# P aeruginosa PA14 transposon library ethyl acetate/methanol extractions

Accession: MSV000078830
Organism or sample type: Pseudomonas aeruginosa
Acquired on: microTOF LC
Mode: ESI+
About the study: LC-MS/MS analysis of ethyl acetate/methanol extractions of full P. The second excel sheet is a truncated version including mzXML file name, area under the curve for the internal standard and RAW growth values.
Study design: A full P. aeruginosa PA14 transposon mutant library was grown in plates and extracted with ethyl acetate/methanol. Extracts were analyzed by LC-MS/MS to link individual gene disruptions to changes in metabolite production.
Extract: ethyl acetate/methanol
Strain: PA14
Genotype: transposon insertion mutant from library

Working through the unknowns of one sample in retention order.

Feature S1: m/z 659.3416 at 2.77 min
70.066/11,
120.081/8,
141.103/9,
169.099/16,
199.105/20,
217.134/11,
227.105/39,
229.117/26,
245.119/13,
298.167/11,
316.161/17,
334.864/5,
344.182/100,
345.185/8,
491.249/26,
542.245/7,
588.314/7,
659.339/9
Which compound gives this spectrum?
Tentative composition C32H47N6O9+.
Peaks: 70.066: C4H8N+; 120.081: C8H10N+; 141.103: C7H13N2O+; 169.099: C8H13N2O2+; 199.105: C4H15N4O5+; 217.134: C13H17N2O+; 659.339: C32H47N6O9+ precursor
Candidates for C32H46N6O9 [M+H]+, with the chance of each: CC(NC(=O)C(N)C(C)C)C(=O)N1CCCC1C(=O)NC(Cc1ccccc1)C(=O)N1CCCC1C(=O)NC(CCC(=O)O)C(=O)O: 0.12; CC(NC(=O)C1CCCN1)C(=O)NC(Cc1ccccc1)C(=O)N1CCCC1C(=O)NC(CCCCNC(=O)CCC(=O)O)C(=O)O (in silico): 0.11; something else: 0.77

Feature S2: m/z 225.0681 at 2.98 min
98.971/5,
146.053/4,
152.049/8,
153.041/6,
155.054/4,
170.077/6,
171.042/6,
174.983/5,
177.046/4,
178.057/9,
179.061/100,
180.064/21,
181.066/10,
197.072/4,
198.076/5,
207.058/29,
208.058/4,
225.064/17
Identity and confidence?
C13H8N2O2, seen as [M+H]+; assigned to phenazine-1-carboxylic acid, O=C(O)c1cccc2nc3ccccc3nc12. A better scan would help confirm this.
Peaks: 152.049: C11H6N+; 171.042: C11H7O2+; 179.061: C12H7N2+; 197.072: C12H9N2O+; 225.064: C13H9N2O2+ precursor
Candidates for C13H8N2O2 [M+H]+, with the chance of each: phenazine-1-carboxylic acid, O=C(O)c1cccc2nc3ccccc3nc12: 0.93; something else: 0.07

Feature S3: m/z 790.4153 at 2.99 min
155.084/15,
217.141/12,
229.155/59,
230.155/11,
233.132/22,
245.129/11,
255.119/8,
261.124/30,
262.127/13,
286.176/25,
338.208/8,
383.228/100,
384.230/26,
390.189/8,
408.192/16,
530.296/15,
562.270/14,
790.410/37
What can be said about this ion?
[M+H]+ of C41H55N7O9; a weak lead is CCC(C)C(NC(=O)C1CCCN1C(=O)CNC(=O)C1CCCN1C(=O)C(Cc1ccccc1)NC(=O)C1CCCN1C(=O)C(N)Cc1ccc(O)cc1)C(=O)O or something close to it.
Peaks: 155.084: C12H11+; 229.155: C11H21N2O3+; 230.155: C15H20NO+; 233.132: C18H17+; 245.129: C14H17N2O2+; 790.410: C41H56N7O9+ precursor
Candidates for C41H55N7O9 [M+H]+, with the chance of each: CCC(C)C(NC(=O)C1CCCN1C(=O)CNC(=O)C1CCCN1C(=O)C(Cc1ccccc1)NC(=O)C1CCCN1C(=O)C(N)Cc1ccc(O)cc1)C(=O)O: 0.65; something else: 0.35

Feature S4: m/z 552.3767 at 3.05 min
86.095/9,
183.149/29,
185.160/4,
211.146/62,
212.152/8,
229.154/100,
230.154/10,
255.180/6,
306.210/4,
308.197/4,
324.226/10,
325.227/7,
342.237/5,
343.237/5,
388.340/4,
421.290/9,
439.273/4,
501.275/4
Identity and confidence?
C28H50N5O6+; most likely C28H49N5O6 as [M+H]+. No structure assigned.
Peaks: 86.095: C5H12N+; 183.149: C10H19N2O+; 229.154: C11H21N2O3+; 230.154: C15H20NO+; 255.180: C12H23N4O2+; 306.210: C18H28NO3+; 325.227: C16H29N4O3+; 439.273: C25H35N4O3+
Candidates for C28H49N5O6 [M+H]+, with the chance of each: CC(C)CC(N)C(=O)N1CCCC1C(=O)NC(CC(C)C)C(=O)N1CCCC1C(=O)NC(CC(C)C)C(=O)O: 0.15; CCC(C)C(N)C(=O)N1CCCC1C(=O)NC(C(=O)N1CCCC1C(=O)NC(C(=O)O)C(C)CC)C(C)CC (in silico): 0.03; something else: 0.82

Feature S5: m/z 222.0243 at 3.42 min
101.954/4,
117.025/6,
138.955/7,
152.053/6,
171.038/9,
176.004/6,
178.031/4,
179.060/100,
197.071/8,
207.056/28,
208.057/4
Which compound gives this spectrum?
Likely calcium adduct ion: CaC9H12NOS+. A better scan would help confirm this.

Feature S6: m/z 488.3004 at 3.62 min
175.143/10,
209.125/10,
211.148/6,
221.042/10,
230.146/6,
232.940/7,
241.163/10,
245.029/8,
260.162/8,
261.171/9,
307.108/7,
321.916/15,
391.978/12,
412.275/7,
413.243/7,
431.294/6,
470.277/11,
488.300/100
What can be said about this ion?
Tentative composition C26H43NNaO6+. A better scan would help confirm this.

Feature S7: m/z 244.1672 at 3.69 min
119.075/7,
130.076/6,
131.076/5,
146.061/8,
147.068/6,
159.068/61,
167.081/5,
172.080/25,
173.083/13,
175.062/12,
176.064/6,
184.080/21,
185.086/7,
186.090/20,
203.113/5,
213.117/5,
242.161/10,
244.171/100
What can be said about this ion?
[M+H]+ of C16H21NO, probably HHQ, CCCCCCCc1cc(=O)c2ccccc2[nH]1. Class: Quinolines and derivatives.
Peaks: 146.061: C9H8NO+ from *c1cc(=O)c2ccccc2[nH]1; 186.090: C12H12NO+ from *CCCc1cc(=O)c2ccccc2[nH]1; 244.171: C16H22NO+ precursor
Candidates for C16H21NO [M+H]+, with the chance of each: HHQ, CCCCCCCc1cc(=O)c2ccccc2[nH]1: 0.82; something else: 0.18

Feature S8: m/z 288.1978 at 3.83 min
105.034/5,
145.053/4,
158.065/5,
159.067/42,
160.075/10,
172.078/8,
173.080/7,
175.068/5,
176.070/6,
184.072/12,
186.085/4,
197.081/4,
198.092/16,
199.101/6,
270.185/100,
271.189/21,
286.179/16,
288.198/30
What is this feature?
Tentative composition C18H26NO2+. A better scan would help confirm this.
Peaks: 105.034: C7H5O+; 160.075: C10H10NO+; 176.070: C10H10NO2+; 270.185: C18H24NO+; 288.198: C18H26NO2+ precursor

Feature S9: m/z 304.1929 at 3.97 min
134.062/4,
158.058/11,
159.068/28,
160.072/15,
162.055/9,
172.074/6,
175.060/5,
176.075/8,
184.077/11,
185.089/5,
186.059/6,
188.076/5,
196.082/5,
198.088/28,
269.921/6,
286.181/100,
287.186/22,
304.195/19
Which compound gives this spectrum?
Tentative composition C18H26NO3+. A better scan would help confirm this.
Peaks: 158.058: C10H8NO+; 162.055: C9H8NO2+; 172.074: C11H10NO+; 286.181: C18H24NO2+

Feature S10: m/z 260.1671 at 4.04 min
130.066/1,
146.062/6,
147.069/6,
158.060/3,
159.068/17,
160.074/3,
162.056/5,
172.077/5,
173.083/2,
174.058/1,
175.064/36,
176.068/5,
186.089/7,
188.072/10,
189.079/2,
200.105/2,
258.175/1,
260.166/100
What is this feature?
Likely calcium adduct ion: CaC15H26N+.

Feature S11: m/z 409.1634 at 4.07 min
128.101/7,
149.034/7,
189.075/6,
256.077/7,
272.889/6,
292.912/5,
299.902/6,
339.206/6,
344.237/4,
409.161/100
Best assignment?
Tentative composition C22H26NaO6+. This ion alone may not settle the call.

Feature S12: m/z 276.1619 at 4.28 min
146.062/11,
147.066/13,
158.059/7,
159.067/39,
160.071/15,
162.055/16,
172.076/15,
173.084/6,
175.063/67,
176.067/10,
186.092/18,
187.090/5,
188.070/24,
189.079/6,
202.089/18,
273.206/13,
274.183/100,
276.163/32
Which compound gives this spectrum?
C16H22NO3+; most likely C16H21NO3 as [M+H]+. No structure assigned. Class: Quinolines and derivatives. A better scan would help confirm this.
Peaks: 158.059: C10H8NO+; 162.055: C9H8NO2+; 172.076: C11H10NO+; 186.092: C12H12NO+; 188.070: C11H10NO2+; 276.163: C16H22NO3+ precursor
Candidates, with the chance of each: 2-heptyl-1,3-dihydroxyquinolin-4-one, CCCCCCCc1c(O)c(=O)c2ccccc2n1O as [M+H]+: 0.11; 1-hydroxy-2-(7-hydroxyheptyl)quinolin-1-ium-4-ol, OCCCCCCCc1cc(O)c2ccccc2[n+]1O as [M+H]+: 0.09; 3-hydroxy-2-(7-hydroxyheptyl)-1H-quinolin-4-one, OCCCCCCCc1nc2ccccc2c(O)c1O as [M+H]+ (in silico): 0.09; something else: 0.71

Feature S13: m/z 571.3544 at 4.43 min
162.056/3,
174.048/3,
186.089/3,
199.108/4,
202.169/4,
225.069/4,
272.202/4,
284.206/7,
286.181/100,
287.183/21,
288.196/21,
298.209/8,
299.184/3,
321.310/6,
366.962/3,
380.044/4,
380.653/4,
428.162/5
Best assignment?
[2M+H]+ of C18H23NO2; best candidate, uncertain: 1-hydroxy-2-(non-1-en-1-yl)quinolin-4-one, CCCCCCCC=Cc1cc(=O)c2ccccc2n1O. Class: Quinolines and derivatives. This ion alone may not settle the call.
Peaks: 272.202: C18H26NO+; 286.181: C18H24NO2+; 288.196: C18H26NO2+

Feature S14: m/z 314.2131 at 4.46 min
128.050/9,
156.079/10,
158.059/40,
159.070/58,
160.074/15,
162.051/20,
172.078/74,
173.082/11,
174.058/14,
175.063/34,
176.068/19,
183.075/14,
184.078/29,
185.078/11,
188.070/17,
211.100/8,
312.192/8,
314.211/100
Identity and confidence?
C20H28NO2+; most likely C20H27NO2 as [M+H]+. No structure assigned.

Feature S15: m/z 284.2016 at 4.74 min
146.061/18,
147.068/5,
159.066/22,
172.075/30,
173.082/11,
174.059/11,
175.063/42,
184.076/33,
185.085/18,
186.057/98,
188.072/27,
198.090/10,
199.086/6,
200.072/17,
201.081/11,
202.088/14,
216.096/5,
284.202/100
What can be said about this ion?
Likely calcium adduct ion: CaC13H30N3O+.

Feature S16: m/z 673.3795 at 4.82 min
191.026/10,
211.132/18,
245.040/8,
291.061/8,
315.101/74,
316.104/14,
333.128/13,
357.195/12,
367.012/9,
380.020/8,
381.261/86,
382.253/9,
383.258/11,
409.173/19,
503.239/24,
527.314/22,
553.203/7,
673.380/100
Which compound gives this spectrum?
Tentative composition C32H58NaO13+.
Peaks: 527.314: C26H48NaO9+; 673.380: C32H58NaO13+ precursor
Candidates for C32H58O13 [M+Na]+, with the chance of each: Rha-Rha-C10-C10, CCCCCCCC(CC(=O)O)OC(=O)CC(CCCCCCC)OC1OC(C)C(O)C(O)C1OC1OC(C)C(O)C(O)C1O: 0.39; CCCCCCCC(CC(=O)O)OC(=O)CC(CCCCCCC)OC1OC(C)C(O)C(OC2OC(C)C(O)C(O)C2O)C1O: 0.04; CCCCCC(C)C(CC(=O)O)OC(=O)CC(OC1OC(C)C(O)C(O)C1OC1OC(C)C(O)C(O)C1O)C(C)CCCCC: 0.04; something else: 0.53

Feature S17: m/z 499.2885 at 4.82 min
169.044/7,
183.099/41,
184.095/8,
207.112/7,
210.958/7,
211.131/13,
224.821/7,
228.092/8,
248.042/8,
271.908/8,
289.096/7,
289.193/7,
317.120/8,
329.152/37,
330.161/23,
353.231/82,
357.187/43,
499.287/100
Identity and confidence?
C24H44NaO9+; most likely C24H44O9 as [M+Na]+. No structure assigned. A better scan would help confirm this.
Candidates for C24H44O9 [M+Na]+, with the chance of each: CCCCCCCC(CC(=O)O)OC(=O)CC(CCCCC)OC1OC(C)C(O)C(O)C1O: 0.22; something else: 0.78

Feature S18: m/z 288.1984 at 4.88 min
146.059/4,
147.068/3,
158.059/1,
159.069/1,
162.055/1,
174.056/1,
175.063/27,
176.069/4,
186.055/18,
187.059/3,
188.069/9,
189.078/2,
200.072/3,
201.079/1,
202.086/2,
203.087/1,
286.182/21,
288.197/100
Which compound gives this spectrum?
Likely calcium adduct ion: CaC17H30N+.

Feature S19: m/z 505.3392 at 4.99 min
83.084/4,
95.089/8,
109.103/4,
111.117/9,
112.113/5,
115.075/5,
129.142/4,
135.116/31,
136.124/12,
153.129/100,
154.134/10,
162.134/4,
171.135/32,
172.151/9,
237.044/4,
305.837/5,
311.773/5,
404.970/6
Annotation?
[M+H]+ of C26H48O9; probably Rha-C10-C10, CCCCCCCC(CC(=O)O)OC(=O)CC(CCCCCCC)OC1OC(C)C(O)C(O)C1O or a near isomer. Class: Fatty Acyls.
Peaks: 83.084: C6H11+; 111.117: C8H15+; 115.075: C6H11O2+; 135.116: C10H15+; 153.129: C10H17O+
Candidates for C26H48O9 [M+H]+, with the chance of each: Rha-C10-C10, CCCCCCCC(CC(=O)O)OC(=O)CC(CCCCCCC)OC1OC(C)C(O)C(O)C1O: 0.76; something else: 0.24

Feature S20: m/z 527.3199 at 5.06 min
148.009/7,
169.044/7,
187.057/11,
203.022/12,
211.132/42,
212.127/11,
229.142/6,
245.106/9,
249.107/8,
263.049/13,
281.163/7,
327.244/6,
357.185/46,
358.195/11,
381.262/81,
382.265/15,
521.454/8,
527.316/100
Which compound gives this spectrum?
[M+Na]+ of C26H48O9; a weak lead is Rha-C10-C10, CCCCCCCC(CC(=O)O)OC(=O)CC(CCCCCCC)OC1OC(C)C(O)C(O)C1O or something close to it.
Peaks: 187.057: C6H12NaO5+; 249.107: C12H18NaO4+; 357.185: C16H30NaO7+; 381.262: C20H38NaO5+; 527.316: C26H48NaO9+ precursor
Candidates for C26H48O9 [M+Na]+, with the chance of each: Rha-C10-C10, CCCCCCCC(CC(=O)O)OC(=O)CC(CCCCCCC)OC1OC(C)C(O)C(O)C1O: 0.43; something else: 0.57

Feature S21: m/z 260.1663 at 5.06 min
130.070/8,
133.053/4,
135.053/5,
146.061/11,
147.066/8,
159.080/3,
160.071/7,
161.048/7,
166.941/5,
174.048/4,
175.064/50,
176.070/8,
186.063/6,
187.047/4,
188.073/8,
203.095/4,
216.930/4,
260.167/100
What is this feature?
C16H22NO2+; most likely C16H21NO2 as [M+H]+. No structure assigned.
Peaks: 146.061: C9H8NO+; 159.080: C11H11O+; 188.073: C11H10NO2+
Candidates for C16H21NO2 [M+H]+, with the chance of each: 2-heptyl-3-hydroxy-4(1H)-Quinolone, CCCCCCCc1nc2ccccc2c(O)c1O: 0.23; something else: 0.77

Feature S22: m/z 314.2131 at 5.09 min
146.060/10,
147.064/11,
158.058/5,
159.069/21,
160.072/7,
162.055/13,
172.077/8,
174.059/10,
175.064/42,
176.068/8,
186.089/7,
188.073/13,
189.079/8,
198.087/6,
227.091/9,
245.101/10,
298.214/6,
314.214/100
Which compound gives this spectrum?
Tentative composition C20H28NO2+. A better scan would help confirm this.
Peaks: 146.060: C9H8NO+; 162.055: C9H8NO2+; 172.077: C11H10NO+
Candidates for C20H27NO2 [M+H]+, with the chance of each: 1-hydroxy-2-[(Z)-undec-4-enyl]quinolin-4-one, CCCCCCC=CCCCc1cc(=O)c2ccccc2n1O: 0.10; 1-methoxy-3-methyl-2-[(E)-non-2-enyl]quinolin-4-one, CCCCCCC=CCc1c(C)c(=O)c2ccccc2n1OC: 0.07; something else: 0.83

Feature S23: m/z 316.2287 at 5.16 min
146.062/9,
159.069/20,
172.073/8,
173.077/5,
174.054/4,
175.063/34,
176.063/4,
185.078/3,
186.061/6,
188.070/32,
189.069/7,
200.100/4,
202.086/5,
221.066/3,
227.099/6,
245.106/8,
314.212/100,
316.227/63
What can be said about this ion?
Likely calcium adduct ion: CaC17H35NNa+.

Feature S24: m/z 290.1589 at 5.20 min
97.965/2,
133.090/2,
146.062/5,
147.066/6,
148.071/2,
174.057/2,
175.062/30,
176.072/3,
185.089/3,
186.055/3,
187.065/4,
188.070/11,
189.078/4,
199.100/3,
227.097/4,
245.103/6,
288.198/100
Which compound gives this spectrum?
Tentative composition C14H20N5O2+. Much of the strong signal is not assigned to this ion.

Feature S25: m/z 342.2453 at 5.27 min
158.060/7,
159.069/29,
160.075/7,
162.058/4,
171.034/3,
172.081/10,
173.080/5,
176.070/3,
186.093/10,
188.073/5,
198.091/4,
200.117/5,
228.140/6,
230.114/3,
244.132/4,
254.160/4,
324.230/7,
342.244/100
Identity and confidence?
Tentative composition C22H32NO2+. A better scan would help confirm this.
Peaks: 158.060: C10H8NO+; 176.070: C10H10NO2+; 186.093: C12H12NO+; 188.073: C11H10NO2+; 198.091: C13H12NO+; 228.140: C15H18NO+; 244.132: C15H18NO2+; 324.230: C22H30NO+; 342.244: C22H32NO2+ precursor
